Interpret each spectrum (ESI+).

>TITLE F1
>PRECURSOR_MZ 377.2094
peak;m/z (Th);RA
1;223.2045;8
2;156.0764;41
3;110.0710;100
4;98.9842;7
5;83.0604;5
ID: By mass alone: 156.0764 C6H10N3O2+, 110.0710 C5H8N3+, 83.0604 C4H7N2+. It comes off at 11.7 min.

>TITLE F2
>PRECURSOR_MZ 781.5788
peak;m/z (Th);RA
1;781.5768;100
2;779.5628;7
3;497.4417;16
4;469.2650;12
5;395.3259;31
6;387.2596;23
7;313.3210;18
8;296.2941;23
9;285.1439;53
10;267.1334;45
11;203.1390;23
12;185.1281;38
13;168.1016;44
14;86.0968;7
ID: C41H77N6O8+; most likely C41H76N6O8 as [M+H]+. No structure assigned. Confidence 0.84. It comes off at 12.0 min.
Chance of each structure for C41H76N6O8 [M+H]+: 0.20 CCCCCCCCCCCCCC(=O)NCCCCCNC(=O)CCC(=O)NCCCCCNC(=O)CCC(=O)NCCCCCNC(=O)CCC(=O)O (in silico) | 0.80 none of these
Fragment ions: 86.0968 = C5H12N+ | 168.1016 = C9H14NO2+ | 185.1281 = C9H17N2O2+ | 203.1390 = C9H19N2O3+ | 267.1334 = C13H19N2O4+ | 285.1439 = C13H21N2O5+ | 296.2941 = C19H38NO+ | 313.3210 = C19H41N2O+ | 387.2596 = C18H35N4O5+ | 395.3259 = C23H43N2O3+ | 469.2650 = C22H37N4O7+ | 497.4417 = C28H57N4O3+ | 781.5768 = precursor

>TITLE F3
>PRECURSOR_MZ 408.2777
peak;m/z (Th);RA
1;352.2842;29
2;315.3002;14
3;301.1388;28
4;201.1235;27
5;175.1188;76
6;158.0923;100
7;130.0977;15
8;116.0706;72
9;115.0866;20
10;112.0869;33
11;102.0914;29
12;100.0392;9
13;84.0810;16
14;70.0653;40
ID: By mass alone: 116.0706 C5H10NO2+, 115.0866 C5H11N2O+, 100.0392 C4H6NO2+, 84.0810 C5H10N+, 70.0653 C4H8N+. It comes off at 11.8 min.

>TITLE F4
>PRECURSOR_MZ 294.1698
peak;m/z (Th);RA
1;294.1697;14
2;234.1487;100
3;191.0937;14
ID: Tentative composition C16H24NO4+. Confidence 0.75. It comes off at 11.6 min.
Fragment ions: 191.0937 = C11H13NO2+• | 234.1487 = C14H20NO2+ loss of C2H4O2 | 294.1697 = precursor

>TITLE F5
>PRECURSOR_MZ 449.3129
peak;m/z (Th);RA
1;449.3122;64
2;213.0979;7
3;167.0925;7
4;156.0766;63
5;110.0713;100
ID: C24H41N4O4+; most likely C24H40N4O4 as [M+H]+. No structure assigned. Class: Carboxylic acids and derivatives. Confidence 0.89. It comes off at 11.4 min.
Fragment ions: 110.0713 = C5H8N3+ | 156.0766 = C6H10N3O2+ | 167.0925 = C7H11N4O+ | 213.0979 = C8H13N4O3+ | 449.3122 = precursor

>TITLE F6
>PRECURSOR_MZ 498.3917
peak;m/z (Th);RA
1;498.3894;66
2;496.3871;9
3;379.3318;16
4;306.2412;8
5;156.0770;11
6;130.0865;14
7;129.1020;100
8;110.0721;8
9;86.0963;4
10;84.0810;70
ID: By mass alone: 130.0865 C6H12NO2+, 84.0810 C5H10N+. Candidate ion formulas, none certain: C27H52N3O5+ (92% of fragment height). It comes off at 12.0 min.

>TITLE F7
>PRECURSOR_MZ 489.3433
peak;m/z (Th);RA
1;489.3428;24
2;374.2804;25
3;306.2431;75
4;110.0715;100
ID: C27H45N4O4+; most likely C27H44N4O4 as [M+H]+. No structure assigned. Class: Carboxylic acids and derivatives. Confidence 0.76. It comes off at 12.0 min.
Chance of each structure for C27H44N4O4 [M+H]+: 0.11 CCCCCCC=CCCCCCCCC(=O)NC(Cc1cnc[nH]1)C(=O)N1CCCC1C(=O)O (in silico) | 0.04 CCCC=CCC=CCCCCCCCC(=O)NC(Cc1cnc[nH]1)C(=O)NC(C(=O)O)C(C)C (in silico) | 0.85 none of these
Fragment ions: 110.0715 = C5H8N3+ | 306.2431 = C19H32NO2+ loss of C8H13N3O2 | 374.2804 = C22H36N3O2+ loss of C5H9NO2 | 489.3428 = precursor

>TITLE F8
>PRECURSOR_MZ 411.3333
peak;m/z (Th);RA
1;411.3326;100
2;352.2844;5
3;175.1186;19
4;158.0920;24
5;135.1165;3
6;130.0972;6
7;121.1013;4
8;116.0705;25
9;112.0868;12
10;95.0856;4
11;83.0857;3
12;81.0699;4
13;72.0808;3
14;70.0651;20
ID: Tentatively the lipid FA 16:1 amide of arginine (C22H42N4O3, [M+H]+). A better scan would help confirm this. Confidence 0.61. It comes off at 11.9 min.
Fragment ions: 70.0651 = C4H8N+ | 72.0808 = C4H10N+ | 81.0699 = C6H9+ | 83.0857 = C6H11+ | 95.0856 = C7H11+ | 112.0868 = C5H10N3+ | 116.0705 = C5H10NO2+ | 121.1013 = C9H13+ | 130.0972 = C5H12N3O+ | 135.1165 = C10H15+ | 158.0920 = C6H12N3O2+ | 175.1186 = C6H15N4O2+ | 352.2844 = C21H38NO3+ loss of CH5N3 | 411.3326 = precursor

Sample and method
Sample origin: Pseudoalteromonas
Acquired on: impact II
Study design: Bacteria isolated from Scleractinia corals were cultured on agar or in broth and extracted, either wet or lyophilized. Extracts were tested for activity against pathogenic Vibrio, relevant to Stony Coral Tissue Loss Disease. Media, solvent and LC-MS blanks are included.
This injection: strain: Cnat-2-18; extract: Lyophilized; medium: agar
Data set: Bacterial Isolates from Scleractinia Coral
